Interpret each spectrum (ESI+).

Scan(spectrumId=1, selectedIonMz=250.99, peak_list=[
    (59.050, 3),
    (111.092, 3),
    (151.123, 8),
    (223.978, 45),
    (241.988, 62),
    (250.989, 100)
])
Likely inorganic or metal-containing ion. Confidence 0.80. Elutes at 1.5 min.

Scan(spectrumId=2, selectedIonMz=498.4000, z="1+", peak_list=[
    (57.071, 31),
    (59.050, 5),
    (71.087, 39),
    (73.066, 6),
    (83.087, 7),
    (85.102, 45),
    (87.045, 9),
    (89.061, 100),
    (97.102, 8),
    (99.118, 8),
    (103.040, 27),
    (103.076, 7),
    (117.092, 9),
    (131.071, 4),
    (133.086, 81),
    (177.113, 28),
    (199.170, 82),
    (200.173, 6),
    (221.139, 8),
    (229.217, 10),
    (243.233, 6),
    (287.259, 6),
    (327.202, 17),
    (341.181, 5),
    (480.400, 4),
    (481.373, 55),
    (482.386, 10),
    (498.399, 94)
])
Small ions: 133.086 C6H13O3+, 117.092 C6H13O2+, 103.076 C5H11O2+, 103.040 C4H7O3+, 99.118 C7H15+, 97.102 C7H13+, 89.061 C4H9O2+, 87.045 C4H7O2+, 85.102 C6H13+, 83.087 C6H11+, 73.066 C4H9O+, 71.087 C5H11+. Elutes at 1.4 min.

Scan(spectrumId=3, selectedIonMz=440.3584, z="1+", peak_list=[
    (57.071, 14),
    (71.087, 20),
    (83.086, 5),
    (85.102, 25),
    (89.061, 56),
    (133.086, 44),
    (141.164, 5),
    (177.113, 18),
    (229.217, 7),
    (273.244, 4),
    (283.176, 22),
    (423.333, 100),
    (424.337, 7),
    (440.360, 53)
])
Small ions: 133.086 C6H13O3+, 89.061 C4H9O2+, 85.102 C6H13+, 83.086 C6H11+, 71.087 C5H11+. Elutes at 1.4 min.

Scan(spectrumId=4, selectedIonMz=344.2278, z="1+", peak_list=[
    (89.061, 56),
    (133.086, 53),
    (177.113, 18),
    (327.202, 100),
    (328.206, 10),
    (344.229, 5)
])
Small ions: 133.086 C6H13O3+, 89.061 C4H9O2+. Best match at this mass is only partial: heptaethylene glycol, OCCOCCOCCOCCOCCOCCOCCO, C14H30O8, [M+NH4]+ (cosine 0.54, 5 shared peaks). Elutes at 1.5 min.

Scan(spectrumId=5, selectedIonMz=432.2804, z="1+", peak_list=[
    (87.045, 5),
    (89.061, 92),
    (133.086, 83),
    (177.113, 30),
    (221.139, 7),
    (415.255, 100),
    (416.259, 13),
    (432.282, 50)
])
Small ions: 133.086 C6H13O3+, 89.061 C4H9O2+. Elutes at 1.5 min.

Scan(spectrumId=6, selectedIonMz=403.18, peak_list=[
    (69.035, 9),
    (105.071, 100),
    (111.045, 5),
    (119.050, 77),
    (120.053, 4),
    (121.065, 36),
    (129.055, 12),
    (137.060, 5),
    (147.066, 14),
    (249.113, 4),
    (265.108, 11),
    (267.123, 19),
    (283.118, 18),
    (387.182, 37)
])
Small ions: 129.055 C6H9O3+, 121.065 C8H9O+, 111.045 C6H7O2+, 105.071 C8H9+, 69.035 C4H5O+. Elutes at 1.3 min.

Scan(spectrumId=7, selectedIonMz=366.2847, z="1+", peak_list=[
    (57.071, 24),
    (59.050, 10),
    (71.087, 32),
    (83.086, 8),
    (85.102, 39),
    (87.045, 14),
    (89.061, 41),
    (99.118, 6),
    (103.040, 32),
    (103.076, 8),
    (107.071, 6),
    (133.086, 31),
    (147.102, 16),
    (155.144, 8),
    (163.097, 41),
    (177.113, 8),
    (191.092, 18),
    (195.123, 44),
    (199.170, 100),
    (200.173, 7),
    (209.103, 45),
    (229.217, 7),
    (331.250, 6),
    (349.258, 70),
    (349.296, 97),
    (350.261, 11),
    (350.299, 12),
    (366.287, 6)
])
Small ions: 147.102 C7H15O3+, 133.086 C6H13O3+, 107.071 C4H11O3+, 103.076 C5H11O2+, 103.040 C4H7O3+, 99.118 C7H15+, 89.061 C4H9O2+, 87.045 C4H7O2+, 85.102 C6H13+, 83.086 C6H11+, 71.087 C5H11+. Elutes at 1.3 min.

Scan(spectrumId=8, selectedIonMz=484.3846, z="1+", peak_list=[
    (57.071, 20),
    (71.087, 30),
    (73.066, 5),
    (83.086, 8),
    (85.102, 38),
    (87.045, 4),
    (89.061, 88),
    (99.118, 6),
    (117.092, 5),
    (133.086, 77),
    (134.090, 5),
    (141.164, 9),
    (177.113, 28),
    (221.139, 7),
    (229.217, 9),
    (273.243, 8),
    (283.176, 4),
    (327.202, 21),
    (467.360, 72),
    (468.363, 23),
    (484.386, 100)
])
Small ions: 141.164 C10H21+, 133.086 C6H13O3+, 117.092 C6H13O2+, 99.118 C7H15+, 89.061 C4H9O2+, 85.102 C6H13+, 83.086 C6H11+, 73.066 C4H9O+, 71.087 C5H11+. Elutes at 1.4 min.

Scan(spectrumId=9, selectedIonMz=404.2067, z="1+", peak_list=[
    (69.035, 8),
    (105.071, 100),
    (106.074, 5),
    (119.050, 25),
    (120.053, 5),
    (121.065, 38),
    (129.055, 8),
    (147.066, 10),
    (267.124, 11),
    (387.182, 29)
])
Small ions: 129.055 C6H9O3+, 121.065 C8H9O+, 105.071 C8H9+, 69.035 C4H5O+. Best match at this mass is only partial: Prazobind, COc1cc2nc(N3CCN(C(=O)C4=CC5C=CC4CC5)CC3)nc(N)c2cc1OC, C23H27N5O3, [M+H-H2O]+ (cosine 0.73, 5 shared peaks). Elutes at 1.5 min.

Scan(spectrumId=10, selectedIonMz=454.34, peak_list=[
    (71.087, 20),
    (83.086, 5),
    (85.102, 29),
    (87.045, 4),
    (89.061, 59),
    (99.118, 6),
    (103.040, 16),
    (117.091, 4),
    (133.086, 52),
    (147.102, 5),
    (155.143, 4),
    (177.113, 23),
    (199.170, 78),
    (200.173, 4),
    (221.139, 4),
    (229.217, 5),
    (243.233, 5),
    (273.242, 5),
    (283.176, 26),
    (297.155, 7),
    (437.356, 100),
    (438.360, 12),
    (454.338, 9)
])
Small ions: 133.086 C6H13O3+, 103.040 C4H7O3+, 99.118 C7H15+, 89.061 C4H9O2+, 85.102 C6H13+, 71.087 C5H11+. Elutes at 1.3 min.

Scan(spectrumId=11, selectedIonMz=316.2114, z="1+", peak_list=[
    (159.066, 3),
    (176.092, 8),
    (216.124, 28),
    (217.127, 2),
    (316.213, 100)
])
Not annotated. Elutes at 1.5 min.

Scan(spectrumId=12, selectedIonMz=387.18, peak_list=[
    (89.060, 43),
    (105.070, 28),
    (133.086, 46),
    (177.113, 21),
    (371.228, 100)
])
Small ions: 105.070 C8H9+, 89.060 C4H9O2+. Elutes at 1.5 min.

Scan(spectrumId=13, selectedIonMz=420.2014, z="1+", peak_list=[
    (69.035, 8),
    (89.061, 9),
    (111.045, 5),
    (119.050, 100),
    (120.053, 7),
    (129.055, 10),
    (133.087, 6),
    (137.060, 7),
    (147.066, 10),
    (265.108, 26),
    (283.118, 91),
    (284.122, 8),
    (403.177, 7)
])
Small ions: 133.087 C6H13O3+, 129.055 C6H9O3+, 89.061 C4H9O2+, 69.035 C4H5O+. Elutes at 1.3 min.

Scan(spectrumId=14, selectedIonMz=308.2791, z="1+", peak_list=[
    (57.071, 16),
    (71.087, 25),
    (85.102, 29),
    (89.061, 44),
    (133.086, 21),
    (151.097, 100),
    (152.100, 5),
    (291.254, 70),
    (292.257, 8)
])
Small ions: 89.061 C4H9O2+, 85.102 C6H13+, 71.087 C5H11+. Elutes at 1.5 min.

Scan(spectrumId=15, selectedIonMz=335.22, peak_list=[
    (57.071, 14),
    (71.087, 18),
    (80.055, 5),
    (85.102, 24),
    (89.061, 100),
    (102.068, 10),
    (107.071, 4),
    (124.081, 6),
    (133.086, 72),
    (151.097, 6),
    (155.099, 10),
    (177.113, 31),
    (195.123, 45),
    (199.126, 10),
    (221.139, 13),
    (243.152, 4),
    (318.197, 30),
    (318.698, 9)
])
Small ions: 133.086 C6H13O3+, 89.061 C4H9O2+, 85.102 C6H13+, 71.087 C5H11+. Elutes at 1.5 min.

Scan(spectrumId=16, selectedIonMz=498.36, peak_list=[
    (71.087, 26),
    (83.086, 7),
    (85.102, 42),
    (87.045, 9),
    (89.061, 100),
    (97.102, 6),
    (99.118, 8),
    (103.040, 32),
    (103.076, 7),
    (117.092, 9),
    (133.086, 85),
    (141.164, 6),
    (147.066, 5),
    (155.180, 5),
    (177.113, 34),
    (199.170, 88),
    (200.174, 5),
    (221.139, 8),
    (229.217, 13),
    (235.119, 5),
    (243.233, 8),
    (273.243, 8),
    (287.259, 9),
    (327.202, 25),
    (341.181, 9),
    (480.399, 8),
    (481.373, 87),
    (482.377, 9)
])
Small ions: 141.164 C10H21+, 133.086 C6H13O3+, 117.092 C6H13O2+, 103.076 C5H11O2+, 103.040 C4H7O3+, 99.118 C7H15+, 97.102 C7H13+, 89.061 C4H9O2+, 87.045 C4H7O2+, 85.102 C6H13+, 83.086 C6H11+, 71.087 C5H11+. Elutes at 1.4 min.

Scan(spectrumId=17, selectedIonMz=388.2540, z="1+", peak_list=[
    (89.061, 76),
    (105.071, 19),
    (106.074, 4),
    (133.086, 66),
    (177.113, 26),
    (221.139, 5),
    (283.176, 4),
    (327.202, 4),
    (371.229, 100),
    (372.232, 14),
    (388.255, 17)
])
Small ions: 133.086 C6H13O3+, 105.071 C8H9+, 89.061 C4H9O2+. Elutes at 1.5 min.

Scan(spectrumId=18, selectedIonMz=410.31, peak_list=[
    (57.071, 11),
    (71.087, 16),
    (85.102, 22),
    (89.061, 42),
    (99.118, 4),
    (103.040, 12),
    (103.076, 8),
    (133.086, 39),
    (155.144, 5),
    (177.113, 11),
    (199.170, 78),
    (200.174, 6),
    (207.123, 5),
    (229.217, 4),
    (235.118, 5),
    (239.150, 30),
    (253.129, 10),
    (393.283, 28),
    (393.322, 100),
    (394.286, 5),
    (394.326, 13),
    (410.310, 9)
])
Small ions: 133.086 C6H13O3+, 103.076 C5H11O2+, 103.040 C4H7O3+, 89.061 C4H9O2+, 85.102 C6H13+, 71.087 C5H11+. Elutes at 1.3 min.

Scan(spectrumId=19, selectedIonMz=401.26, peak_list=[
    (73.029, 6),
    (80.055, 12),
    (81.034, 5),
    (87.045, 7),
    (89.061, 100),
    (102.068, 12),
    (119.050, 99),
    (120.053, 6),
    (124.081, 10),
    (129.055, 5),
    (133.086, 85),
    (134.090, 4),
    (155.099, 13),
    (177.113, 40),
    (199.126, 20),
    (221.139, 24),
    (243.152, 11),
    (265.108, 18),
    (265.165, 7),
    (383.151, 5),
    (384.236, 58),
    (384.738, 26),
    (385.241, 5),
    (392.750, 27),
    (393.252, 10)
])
Small ions: 133.086 C6H13O3+, 129.055 C6H9O3+, 89.061 C4H9O2+, 87.045 C4H7O2+, 73.029 C3H5O2+. Elutes at 1.4 min.

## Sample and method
Organism: Avena barbata
Acquired on: Q Exactive
Preparation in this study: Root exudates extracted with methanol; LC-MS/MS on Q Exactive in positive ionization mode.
Extract: methanol
Method: positive mode, MS/MS, Q Exactive
Time: 3 weeks
Setting: hydroponic culture
Material: root exudate
Dataset: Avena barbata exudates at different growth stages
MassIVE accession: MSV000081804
